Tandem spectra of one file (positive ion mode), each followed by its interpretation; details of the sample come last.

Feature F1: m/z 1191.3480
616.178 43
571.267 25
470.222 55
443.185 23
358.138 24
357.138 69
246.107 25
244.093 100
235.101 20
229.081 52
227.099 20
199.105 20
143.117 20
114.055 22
No confident formula. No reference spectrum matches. tR 7.2 min.

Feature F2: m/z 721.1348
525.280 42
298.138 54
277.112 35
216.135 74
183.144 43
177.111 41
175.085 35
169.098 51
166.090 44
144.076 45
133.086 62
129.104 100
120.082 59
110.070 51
By mass alone: 144.076 C5H10N3O2+, 120.082 C8H10N+. No confident formula. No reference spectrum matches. tR 6.6 min.

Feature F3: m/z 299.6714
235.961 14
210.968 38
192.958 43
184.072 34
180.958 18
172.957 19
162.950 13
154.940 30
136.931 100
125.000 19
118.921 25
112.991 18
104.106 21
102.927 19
Likely inorganic or metal-containing ion. tR 9.4 min.

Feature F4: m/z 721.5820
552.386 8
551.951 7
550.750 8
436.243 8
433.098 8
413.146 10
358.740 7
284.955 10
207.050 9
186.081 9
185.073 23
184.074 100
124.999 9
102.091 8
Probably PC O-31:1, C39H78NO7P, as [M+NH4]+. tR 12.1 min.

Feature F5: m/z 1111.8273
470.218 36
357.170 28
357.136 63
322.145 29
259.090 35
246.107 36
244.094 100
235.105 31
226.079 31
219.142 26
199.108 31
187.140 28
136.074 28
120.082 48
By mass alone: 120.082 C8H10N+. No confident formula. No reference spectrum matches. tR 7.2 min.

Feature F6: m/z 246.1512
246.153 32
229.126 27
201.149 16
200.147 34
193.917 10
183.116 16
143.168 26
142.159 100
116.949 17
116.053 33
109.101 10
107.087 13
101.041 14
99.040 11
Losses from the precursor: NH3 to 229.126, CH2O2 to 200.147. Ion formula probably C12H24NO2S+. tR 6.0 min.

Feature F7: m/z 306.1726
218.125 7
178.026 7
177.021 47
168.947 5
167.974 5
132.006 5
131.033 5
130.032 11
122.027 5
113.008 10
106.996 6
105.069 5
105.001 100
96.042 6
Ion formula probably C14H28NO4S+. tR 6.1 min.

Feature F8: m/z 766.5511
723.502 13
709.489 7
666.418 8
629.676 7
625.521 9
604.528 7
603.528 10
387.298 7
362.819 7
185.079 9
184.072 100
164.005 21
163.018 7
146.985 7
Ion formula probably C40H81NO10P+. This scan alone may not settle the call. tR 13.7 min.

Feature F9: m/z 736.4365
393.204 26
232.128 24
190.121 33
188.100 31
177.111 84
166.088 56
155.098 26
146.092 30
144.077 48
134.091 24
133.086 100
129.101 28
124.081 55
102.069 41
By mass alone: 146.092 C5H12N3O2+, 144.077 C5H10N3O2+. No confident formula. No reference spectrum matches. tR 6.4 min.

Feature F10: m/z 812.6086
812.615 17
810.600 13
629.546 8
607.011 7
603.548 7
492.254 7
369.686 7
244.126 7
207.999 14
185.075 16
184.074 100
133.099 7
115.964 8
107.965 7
Probably PC 38:3, C46H86NO8P, as [M+H]+. This scan alone may not settle the call. tR 12.5 min.

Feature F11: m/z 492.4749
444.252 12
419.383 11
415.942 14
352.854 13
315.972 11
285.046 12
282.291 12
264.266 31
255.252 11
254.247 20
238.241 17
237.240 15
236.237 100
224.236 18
Probably Cer 32:1;O2, C32H63NO3, as [M+H-H2O]+. tR 13.3 min.

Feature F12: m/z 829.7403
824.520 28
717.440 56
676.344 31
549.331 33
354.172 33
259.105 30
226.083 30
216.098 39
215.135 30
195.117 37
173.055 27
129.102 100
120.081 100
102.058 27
By mass alone: 120.081 C8H10N+. No confident formula. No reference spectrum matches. tR 7.5 min.

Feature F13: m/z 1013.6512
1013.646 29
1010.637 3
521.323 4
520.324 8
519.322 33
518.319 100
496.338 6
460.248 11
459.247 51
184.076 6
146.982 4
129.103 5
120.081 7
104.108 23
Ion formula probably C48H100N2NaO14P2+. tR 8.7 min.

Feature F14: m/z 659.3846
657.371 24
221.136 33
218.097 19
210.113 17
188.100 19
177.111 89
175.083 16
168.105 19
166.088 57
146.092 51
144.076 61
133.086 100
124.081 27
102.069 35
By mass alone: 166.088 C9H12NO2+, 146.092 C5H12N3O2+. No confident formula. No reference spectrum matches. tR 6.5 min.

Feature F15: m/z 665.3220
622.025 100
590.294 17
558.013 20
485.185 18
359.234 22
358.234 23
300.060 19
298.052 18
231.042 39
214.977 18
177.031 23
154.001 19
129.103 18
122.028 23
Losses from the precursor: C2H5NO2 to 590.294. No confident formula. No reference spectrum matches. tR 8.3 min.

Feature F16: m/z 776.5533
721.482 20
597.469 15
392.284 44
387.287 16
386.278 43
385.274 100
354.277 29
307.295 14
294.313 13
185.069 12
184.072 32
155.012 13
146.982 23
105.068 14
Likely formula C45H78NO7P ([M+H]+, ion C45H79NO7P+). Likely class: Glycerophospholipids. tR 13.6 min.

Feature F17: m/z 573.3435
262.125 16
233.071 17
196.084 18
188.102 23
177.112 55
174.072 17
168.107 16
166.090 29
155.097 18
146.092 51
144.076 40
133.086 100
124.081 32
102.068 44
By mass alone: 146.092 C5H12N3O2+. No confident formula. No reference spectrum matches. tR 6.4 min.

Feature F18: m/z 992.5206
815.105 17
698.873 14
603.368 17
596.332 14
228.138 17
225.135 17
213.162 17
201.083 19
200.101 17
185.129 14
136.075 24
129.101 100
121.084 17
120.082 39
By mass alone: 120.082 C8H10N+. No confident formula. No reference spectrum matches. tR 6.7 min.

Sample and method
Source: Homo sapiens
Instrument: maXis
Material: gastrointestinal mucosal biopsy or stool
Method: aqueous extract, maXis
Data set: Human dataset
Repository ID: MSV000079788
